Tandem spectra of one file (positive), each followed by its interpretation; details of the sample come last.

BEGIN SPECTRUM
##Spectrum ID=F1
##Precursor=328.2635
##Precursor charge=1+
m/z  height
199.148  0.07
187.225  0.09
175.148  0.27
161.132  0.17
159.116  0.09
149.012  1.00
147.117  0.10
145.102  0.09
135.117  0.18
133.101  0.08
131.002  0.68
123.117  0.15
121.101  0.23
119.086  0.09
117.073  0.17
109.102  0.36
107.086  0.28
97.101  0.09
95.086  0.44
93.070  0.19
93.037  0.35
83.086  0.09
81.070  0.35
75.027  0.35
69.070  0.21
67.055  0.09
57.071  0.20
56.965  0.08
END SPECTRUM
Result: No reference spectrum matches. No formula scored well. By mass alone: 161.132 C12H17+, 119.086 C9H11+, 109.102 C8H13+, 107.086 C8H11+, 97.101 C7H13+, 95.086 C7H11+, 93.070 C7H9+, 83.086 C6H11+, 81.070 C6H9+, 69.070 C5H9+, 67.055 C5H7+. RT = 372 s

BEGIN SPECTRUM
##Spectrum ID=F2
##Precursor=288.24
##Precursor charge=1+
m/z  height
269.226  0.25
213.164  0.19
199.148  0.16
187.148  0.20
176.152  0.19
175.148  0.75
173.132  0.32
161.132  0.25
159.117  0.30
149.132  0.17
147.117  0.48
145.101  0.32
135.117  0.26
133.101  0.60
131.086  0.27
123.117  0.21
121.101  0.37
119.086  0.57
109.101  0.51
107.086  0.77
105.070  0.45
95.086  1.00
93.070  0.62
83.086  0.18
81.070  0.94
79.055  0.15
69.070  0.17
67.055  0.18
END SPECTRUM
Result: The ion is C20H31O+. The selected precursor is its M+1 isotope peak. RT = 371 s

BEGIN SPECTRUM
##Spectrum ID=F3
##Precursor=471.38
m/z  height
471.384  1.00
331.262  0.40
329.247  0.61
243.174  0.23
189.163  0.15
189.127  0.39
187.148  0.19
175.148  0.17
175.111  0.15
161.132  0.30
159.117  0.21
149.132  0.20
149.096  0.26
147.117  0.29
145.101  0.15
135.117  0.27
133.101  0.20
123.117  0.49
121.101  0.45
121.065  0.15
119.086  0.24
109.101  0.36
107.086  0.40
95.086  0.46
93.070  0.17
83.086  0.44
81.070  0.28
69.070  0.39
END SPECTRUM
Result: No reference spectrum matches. No formula scored well. By mass alone: 161.132 C12H17+, 159.117 C12H15+, 149.132 C11H17+, 149.096 C10H13O+, 121.065 C8H9O+, 119.086 C9H11+, 109.101 C8H13+, 107.086 C8H11+, 95.086 C7H11+, 93.070 C7H9+, 83.086 C6H11+, 81.070 C6H9+, 69.070 C5H9+. RT = 363 s

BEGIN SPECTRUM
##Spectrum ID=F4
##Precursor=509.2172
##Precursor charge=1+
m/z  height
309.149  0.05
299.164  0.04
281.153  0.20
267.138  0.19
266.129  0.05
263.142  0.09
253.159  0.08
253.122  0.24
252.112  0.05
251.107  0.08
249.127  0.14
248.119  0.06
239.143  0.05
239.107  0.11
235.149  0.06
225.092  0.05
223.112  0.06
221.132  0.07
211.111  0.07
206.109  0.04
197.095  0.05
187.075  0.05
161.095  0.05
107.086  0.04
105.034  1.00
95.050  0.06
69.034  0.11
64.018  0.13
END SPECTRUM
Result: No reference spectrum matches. No formula scored well. By mass alone: 95.050 C6H7O+, 69.034 C4H5O+, 64.018 C4H2N+. RT = 352 s

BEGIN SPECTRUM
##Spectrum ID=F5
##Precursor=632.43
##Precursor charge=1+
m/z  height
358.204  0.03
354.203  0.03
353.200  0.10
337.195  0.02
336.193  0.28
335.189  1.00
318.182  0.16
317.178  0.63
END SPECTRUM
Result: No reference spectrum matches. No formula scored well. RT = 342 s

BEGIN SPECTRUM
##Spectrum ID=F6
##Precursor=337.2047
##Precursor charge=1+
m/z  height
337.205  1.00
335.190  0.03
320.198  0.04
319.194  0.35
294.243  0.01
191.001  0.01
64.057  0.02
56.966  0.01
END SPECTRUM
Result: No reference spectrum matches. No formula scored well. RT = 350 s

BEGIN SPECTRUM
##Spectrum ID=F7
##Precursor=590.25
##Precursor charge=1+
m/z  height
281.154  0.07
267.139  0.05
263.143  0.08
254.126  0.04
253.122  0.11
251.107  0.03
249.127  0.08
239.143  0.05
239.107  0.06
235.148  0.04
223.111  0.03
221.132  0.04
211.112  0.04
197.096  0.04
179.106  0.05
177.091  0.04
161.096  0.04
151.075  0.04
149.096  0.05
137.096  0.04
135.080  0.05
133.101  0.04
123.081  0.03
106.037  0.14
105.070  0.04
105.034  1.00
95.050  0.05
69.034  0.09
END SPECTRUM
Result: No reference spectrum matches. No formula scored well. By mass alone: 149.096 C10H13O+, 95.050 C6H7O+, 69.034 C4H5O+. RT = 376 s

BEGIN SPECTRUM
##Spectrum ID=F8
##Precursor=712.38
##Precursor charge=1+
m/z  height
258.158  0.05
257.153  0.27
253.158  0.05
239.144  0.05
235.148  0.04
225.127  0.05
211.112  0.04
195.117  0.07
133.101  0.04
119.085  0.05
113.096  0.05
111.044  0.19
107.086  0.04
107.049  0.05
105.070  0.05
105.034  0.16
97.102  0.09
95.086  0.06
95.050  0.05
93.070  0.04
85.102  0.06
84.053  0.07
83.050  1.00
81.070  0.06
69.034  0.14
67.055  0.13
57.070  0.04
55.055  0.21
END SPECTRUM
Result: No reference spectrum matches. No formula scored well. By mass alone: 119.085 C9H11+, 113.096 C7H13O+, 111.044 C6H7O2+, 105.070 C8H9+, 97.102 C7H13+, 95.086 C7H11+, 85.102 C6H13+, 83.050 C5H7O+, 81.070 C6H9+, 67.055 C5H7+. RT = 380 s

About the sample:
Organism: Euphorbiaceae
Instrument: Q-Exactive Plus
Preparation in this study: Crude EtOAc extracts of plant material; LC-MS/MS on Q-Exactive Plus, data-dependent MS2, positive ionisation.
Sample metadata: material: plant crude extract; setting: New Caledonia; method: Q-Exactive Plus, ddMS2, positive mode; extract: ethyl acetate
Dataset: New Caledonian Euphorbiaceae part2
